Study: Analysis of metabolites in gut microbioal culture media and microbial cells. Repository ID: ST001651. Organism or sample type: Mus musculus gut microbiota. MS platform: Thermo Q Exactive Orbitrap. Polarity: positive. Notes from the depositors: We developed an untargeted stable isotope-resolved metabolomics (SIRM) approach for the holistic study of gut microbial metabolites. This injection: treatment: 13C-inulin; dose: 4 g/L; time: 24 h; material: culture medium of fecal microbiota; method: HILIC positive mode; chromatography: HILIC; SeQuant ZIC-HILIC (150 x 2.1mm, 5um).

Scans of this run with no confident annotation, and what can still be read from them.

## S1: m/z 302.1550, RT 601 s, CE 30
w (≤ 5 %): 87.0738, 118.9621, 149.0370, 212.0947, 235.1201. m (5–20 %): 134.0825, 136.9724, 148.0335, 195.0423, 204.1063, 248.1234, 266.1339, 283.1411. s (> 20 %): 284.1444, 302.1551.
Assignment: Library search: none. Formula: undetermined. Precursor loses H2O to 284.1444, 3 H2O to 248.1234.

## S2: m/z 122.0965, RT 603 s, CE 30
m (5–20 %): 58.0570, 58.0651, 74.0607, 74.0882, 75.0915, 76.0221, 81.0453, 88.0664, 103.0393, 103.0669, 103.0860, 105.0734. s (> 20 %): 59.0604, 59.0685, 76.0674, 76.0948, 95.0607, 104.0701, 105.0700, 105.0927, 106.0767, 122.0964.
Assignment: Ion formula probably C8H12N+. The spectrum may be mixed.

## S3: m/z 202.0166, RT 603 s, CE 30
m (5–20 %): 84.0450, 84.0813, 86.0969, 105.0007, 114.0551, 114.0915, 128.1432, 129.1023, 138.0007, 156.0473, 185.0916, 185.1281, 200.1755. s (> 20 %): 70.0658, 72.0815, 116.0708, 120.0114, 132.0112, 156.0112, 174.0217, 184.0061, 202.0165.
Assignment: Ion formula probably C7H8NO4S+.
Assigned peaks: 202.0165: C7H8NO4S+ (precursor); 184.0061: C7H6NO3S+ (loss of H2O); 174.0217: C6H8NO3S+ (loss of CO); 156.0112: C6H6NO2S+ (loss of CH2O2); 138.0007: C6H4NOS+ (loss of CH2O2 + H2O); 132.0112: C4H6NO2S+ (loss of C3H2O2); 120.0114: C3H6NO2S+ (loss of C4H2O2); 114.0551: C5H8NO2+ (loss of C2O2S); 105.0007: C3H5O2S+ (loss of C4H3NO2); 84.0450: C4H6NO+ (loss of C3H2O3S); 70.0658: C4H8N+ (loss of C3O4S)

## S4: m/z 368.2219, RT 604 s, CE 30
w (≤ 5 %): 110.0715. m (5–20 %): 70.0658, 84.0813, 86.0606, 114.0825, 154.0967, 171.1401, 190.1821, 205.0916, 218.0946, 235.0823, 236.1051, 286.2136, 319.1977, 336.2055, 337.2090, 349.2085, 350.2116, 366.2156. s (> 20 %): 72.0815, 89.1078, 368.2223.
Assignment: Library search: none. Formula: undetermined. Precursor loses H2O to 350.2116. Low-mass fragments fit 89.1078 C4H13N2+, 86.0606 C4H8NO+, 84.0813 C5H10N+, 72.0815 C4H10N+, 70.0658 C4H8N+.

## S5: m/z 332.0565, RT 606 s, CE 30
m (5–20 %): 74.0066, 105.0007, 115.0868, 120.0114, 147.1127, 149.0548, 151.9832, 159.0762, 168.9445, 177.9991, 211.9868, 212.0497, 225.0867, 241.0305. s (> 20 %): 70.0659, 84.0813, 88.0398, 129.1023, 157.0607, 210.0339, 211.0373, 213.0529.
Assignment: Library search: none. Formula: undetermined. Low-mass fragments fit 159.0762 C6H11N2O3+, 157.0607 C6H9N2O3+, 129.1023 C6H13N2O+, 115.0868 C5H11N2O+, 88.0398 C3H6NO2+, 84.0813 C5H10N+. Possible markers: 84.0813 (lysine or pipecolate immonium).

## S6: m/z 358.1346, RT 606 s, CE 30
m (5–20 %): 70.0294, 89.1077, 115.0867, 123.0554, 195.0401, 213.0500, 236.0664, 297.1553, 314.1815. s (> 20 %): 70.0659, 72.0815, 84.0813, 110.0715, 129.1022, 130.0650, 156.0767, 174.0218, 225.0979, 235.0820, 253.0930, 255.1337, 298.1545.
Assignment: [M+H]+ of C13H19N5O7; a weak lead is NC(CO)C(=O)NC(CC(=O)O)C(=O)NC(Cc1cnc[nH]1)C(=O)O or something close to it.
Assigned peaks: 255.1337: C12H19N2O4+ (loss of CHN3O3); 253.0930: C10H13N4O4+ (loss of C3H7NO3); 236.0664: C10H10N3O4+ (loss of C3H10N2O3); 213.0500: C8H9N2O5+ (loss of C5H11N3O2); 195.0401: C8H7N2O4+ (loss of C5H13N3O3); 156.0767: C6H10N3O2+; 130.0650: C9H8N+; 129.1022: C6H13N2O+; 123.0554: C6H7N2O+; 115.0867: C5H11N2O+; 110.0715: C5H8N3+; 89.1077: C4H13N2+; 84.0813: C5H10N+; 72.0815: C4H10N+; 70.0659: C4H8N+; 70.0294: C3H4NO+

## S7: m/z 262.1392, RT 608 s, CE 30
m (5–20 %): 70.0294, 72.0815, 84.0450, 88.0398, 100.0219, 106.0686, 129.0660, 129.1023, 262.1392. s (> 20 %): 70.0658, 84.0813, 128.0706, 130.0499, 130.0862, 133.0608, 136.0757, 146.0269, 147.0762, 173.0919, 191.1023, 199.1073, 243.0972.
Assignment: Composition C10H20N3O5+; not identified further. This ion alone may not settle the call.
Assigned peaks: 262.1392: C10H20N3O5+ (precursor); 199.1073: C9H15N2O3+ (loss of CH5NO2); 191.1023: C7H15N2O4+ (loss of C3H5NO); 173.0919: C7H13N2O3+ (loss of C3H7NO2); 147.0762: C5H11N2O3+ (loss of C5H9NO2); 136.0757: C8H10NO+ (loss of C2H10N2O4); 133.0608: C4H9N2O3+ (loss of C6H11NO2); 130.0862: C6H12NO2+ (loss of C4H8N2O3); 130.0499: C5H8NO3+ (loss of C5H12N2O2); 129.1023: C6H13N2O+ (loss of C4H7NO4); 129.0660: C5H9N2O2+ (loss of C5H11NO3); 128.0706: C6H10NO2+ (loss of C4H10N2O3); 88.0398: C3H6NO2+ (loss of C7H14N2O3); 84.0813: C5H10N+ (loss of C5H10N2O5); 84.0450: C4H6NO+ (loss of C6H14N2O4); 72.0815: C4H10N+ (loss of C6H10N2O5); 70.0658: C4H8N+ (loss of C6H12N2O5); 70.0294: C3H4NO+ (loss of C7H16N2O4)

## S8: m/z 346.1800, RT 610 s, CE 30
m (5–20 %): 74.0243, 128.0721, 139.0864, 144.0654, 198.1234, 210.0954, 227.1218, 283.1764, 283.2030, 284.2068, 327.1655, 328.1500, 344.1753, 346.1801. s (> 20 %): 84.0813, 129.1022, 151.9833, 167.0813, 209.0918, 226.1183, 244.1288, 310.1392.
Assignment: Ion formula probably C14H25N4O6+. The selected precursor is its M+1 isotope peak.

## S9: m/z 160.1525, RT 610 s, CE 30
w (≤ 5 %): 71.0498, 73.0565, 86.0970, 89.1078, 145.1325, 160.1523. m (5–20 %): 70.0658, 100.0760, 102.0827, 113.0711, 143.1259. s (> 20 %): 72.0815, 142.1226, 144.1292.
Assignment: Ion C8H19N2O+, likely [M+H]+ of C8H18N2O; structure open. Likely class: Carboximidic acids and derivatives. The selected precursor is its M+1 isotope peak.

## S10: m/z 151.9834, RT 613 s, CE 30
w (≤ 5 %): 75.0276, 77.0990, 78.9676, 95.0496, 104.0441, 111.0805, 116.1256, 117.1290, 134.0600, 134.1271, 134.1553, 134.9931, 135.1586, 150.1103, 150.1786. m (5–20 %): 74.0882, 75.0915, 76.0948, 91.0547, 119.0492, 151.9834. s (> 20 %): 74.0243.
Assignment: Ion formula probably C3H6NO2S2+. This scan alone may not settle the call.
Assigned peaks: 151.9834: C3H6NO2S2+ (precursor); 74.0243: C2H4NO2+ (loss of CH2S2)
Chance of each structure for C3H5NO2S2 [M+H]+: O=C(O)C1NCSS1 (in silico) (8%); O=C(O)C1CSSN1 (in silico) (3%); something else (89%)

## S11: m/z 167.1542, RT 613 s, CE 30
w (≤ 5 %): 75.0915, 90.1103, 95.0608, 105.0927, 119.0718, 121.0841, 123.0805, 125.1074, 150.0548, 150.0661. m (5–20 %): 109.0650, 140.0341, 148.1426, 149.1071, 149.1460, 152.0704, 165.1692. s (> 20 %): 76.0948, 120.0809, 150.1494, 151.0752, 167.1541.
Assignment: Ion formula probably C10H19N2+. This spectrum alone may not be enough to confirm it. The spectrum may be mixed.

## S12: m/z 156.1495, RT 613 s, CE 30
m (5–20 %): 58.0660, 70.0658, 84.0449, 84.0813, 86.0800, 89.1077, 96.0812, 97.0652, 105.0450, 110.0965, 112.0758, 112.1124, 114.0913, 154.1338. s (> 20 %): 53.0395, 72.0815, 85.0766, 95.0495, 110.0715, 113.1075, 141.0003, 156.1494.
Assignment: Ion formula probably C8H18N3+.
Assigned peaks: 156.1494: C8H18N3+ (precursor); 113.1075: C6H13N2+ (loss of C2H5N); 112.1124: C7H14N+ (loss of CH4N2); 110.0965: C7H12N+ (loss of CH6N2); 96.0812: C6H10N+ (loss of C2H8N2); 89.1077: C4H13N2+ (loss of C4H5N); 85.0766: C4H9N2+ (loss of C4H9N); 84.0813: C5H10N+ (loss of C3H8N2); 72.0815: C4H10N+ (loss of C4H8N2); 70.0658: C4H8N+ (loss of C4H10N2); 58.0660: C3H8N+ (loss of C5H10N2); 53.0395: C4H5+ (loss of C4H13N3)

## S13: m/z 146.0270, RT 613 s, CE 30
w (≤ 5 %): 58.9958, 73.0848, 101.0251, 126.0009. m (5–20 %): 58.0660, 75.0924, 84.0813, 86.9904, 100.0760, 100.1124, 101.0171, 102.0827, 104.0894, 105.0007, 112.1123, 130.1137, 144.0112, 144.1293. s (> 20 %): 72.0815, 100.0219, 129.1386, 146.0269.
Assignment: Composition C5H8NO2S+; not identified further. The spectrum may be mixed.

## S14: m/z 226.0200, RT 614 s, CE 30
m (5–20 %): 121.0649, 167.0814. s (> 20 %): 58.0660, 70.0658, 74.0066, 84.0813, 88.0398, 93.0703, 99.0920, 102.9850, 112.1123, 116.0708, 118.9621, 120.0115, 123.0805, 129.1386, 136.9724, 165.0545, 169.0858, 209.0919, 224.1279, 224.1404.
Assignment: Ion C6H12NO4S2+, likely [M+H]+ of C6H11NO4S2; structure open. Much of the strong signal is not assigned to this ion.

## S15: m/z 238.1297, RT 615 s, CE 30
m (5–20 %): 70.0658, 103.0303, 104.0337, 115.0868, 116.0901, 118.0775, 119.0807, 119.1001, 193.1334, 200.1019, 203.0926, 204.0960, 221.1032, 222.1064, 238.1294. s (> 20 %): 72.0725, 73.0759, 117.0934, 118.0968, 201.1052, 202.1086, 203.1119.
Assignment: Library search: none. Formula: undetermined. Precursor loses NH3 to 221.1032, 2 H2O to 202.1086. Low-mass fragments fit 115.0868 C5H11N2O+, 73.0759 C3H9N2+, 70.0658 C4H8N+.
